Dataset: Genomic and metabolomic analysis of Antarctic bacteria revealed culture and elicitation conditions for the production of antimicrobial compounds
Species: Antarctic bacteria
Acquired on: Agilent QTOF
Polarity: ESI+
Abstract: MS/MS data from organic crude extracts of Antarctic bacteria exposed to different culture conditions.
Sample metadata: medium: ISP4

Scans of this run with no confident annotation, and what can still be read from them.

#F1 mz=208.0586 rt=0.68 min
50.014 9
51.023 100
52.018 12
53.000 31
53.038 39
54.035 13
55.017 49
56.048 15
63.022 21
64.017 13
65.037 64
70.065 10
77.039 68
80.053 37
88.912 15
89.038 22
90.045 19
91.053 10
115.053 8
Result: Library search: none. Formula candidates: C10H10NO4+ 0.86. Fragments with one fitting formula: 56.048 C3H6N+, 55.017 C3H3O+, 54.035 C3H4N+, 52.018 C3H2N+, 51.023 C4H3+.

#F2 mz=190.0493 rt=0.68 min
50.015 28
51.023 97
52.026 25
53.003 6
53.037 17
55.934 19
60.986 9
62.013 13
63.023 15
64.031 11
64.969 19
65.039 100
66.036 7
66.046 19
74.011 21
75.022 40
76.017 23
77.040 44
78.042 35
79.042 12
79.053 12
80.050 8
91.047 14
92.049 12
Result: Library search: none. Formula candidates: C10H8NO3+ 0.84. If right, neutral C10H7NO3, [M+H]+. Fragments with one fitting formula: 80.050 C5H6N+, 65.039 C5H5+, 63.023 C5H3+, 51.023 C4H3+.

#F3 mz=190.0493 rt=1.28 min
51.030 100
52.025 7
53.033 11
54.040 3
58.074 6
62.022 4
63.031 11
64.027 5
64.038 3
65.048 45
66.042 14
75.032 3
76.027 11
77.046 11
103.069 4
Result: Best ion formula, uncertain: C10H8NO3+. Another ion of the same compound would help confirm this.

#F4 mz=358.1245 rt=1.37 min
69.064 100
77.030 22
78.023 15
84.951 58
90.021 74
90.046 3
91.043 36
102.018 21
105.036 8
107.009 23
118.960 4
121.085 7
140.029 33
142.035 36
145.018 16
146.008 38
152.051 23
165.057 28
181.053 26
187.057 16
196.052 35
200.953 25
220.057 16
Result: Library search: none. No confident formula. Fragments with one fitting formula: 121.085 C5H13O3+, 102.018 C3H4NO3+.

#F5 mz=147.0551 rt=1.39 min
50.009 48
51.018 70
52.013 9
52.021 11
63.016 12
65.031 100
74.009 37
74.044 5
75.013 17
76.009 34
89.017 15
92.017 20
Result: The ion is C8H7N2O+. This scan alone may not settle the call. Much of the strong signal is not assigned to this ion.

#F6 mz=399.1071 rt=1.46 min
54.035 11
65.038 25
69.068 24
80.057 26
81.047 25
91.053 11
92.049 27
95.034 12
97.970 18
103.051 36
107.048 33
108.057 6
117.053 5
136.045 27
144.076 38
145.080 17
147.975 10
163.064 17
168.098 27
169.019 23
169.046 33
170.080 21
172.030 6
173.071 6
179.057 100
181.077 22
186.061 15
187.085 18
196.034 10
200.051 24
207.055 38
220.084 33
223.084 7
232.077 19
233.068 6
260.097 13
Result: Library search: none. No confident formula. Fragments with one fitting formula: 117.053 C5H9O3+, 69.068 C5H9+, 54.035 C3H4N+.

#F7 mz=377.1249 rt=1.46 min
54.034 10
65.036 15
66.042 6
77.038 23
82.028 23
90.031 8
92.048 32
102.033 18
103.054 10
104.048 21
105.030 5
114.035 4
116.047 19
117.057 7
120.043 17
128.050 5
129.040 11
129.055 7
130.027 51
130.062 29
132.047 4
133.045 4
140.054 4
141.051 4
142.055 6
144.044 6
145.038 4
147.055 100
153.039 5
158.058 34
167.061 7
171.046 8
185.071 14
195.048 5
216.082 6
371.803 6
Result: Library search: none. Formula candidates: C17H21N4O4S+ 0.10. Fragments with one fitting formula: 77.038 C6H5+, 54.034 C3H4N+.

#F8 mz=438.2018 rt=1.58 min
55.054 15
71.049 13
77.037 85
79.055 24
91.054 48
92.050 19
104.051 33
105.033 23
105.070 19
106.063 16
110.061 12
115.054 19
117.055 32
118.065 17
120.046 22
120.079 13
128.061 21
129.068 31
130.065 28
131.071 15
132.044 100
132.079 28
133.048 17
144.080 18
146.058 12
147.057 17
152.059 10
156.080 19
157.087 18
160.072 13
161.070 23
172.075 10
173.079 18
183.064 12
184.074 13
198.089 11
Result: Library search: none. Formula candidates: C24H28N3O5+ 0.31. Fragments with one fitting formula: 130.065 C9H8N+, 115.054 C9H7+, 92.050 C6H6N+, 91.054 C7H7+, 79.055 C6H7+. Often a marker: 130.065 (indole methylene), 91.054 (benzyl or tropylium); isomers are possible.

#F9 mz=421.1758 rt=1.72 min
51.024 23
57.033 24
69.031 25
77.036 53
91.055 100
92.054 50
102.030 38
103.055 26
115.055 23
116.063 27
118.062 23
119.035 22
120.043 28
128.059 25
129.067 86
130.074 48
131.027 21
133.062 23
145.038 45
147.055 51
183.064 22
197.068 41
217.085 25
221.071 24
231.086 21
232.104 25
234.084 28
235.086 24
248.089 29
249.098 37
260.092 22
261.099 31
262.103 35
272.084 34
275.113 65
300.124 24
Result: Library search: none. No confident formula. Fragments with one fitting formula: 103.055 C8H7+, 91.055 C7H7+, 57.033 C3H5O+, 51.024 C4H3+. Often a marker: 91.055 (benzyl or tropylium); isomers are possible.

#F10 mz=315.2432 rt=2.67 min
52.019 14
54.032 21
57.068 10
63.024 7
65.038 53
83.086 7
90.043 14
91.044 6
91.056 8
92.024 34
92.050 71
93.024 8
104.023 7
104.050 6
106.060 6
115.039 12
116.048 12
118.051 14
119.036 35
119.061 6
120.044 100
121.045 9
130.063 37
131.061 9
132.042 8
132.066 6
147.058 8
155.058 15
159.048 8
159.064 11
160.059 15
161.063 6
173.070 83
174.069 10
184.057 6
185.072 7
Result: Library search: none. Formula candidates: C20H31N2O+ 0.34. Fragments with one fitting formula: 92.050 C6H6N+, 83.086 C6H11+, 57.068 C4H9+, 54.032 C3H4N+, 52.019 C3H2N+.

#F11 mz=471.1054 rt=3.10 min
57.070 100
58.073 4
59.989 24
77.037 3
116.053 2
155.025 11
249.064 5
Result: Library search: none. Formula candidates: C19H23N2O10S+ 0.23. Fragments with one fitting formula: 57.070 C4H9+.
